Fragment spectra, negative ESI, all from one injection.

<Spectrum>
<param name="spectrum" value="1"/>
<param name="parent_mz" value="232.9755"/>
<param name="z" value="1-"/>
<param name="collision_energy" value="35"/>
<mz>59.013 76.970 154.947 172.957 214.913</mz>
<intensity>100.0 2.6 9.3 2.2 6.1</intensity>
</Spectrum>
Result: Formula candidates: C7H5O7S- (62% of fragment height). Small ions: 59.013 C2H3O2-. tR 12.2 min.

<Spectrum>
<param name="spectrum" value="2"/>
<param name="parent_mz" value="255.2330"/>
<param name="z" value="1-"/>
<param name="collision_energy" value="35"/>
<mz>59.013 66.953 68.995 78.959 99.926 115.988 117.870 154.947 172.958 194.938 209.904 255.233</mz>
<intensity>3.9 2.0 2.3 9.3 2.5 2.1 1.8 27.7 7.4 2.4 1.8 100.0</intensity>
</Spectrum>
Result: The ion is C16H31O2-. tR 12.2 min.

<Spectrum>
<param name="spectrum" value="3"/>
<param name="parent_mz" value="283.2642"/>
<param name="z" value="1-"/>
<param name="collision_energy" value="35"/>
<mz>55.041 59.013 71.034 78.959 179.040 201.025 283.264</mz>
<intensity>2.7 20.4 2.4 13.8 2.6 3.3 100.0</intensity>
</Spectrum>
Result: Likely formula C18H36O2 ([M-H]-, ion C18H35O2-). tR 12.2 min.

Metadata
Sample origin: Homo sapiens
Mass spectrometer: Thermo Orbitrap Fusion Lumos Tribrid
Study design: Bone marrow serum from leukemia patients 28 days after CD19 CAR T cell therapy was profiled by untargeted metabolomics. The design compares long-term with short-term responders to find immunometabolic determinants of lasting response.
Method: HILIC negative
Material: bone marrow serum
Time: day 28 after CAR T infusion
Clinical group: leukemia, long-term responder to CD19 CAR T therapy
Treatment: CD19 CAR T cell therapy
Data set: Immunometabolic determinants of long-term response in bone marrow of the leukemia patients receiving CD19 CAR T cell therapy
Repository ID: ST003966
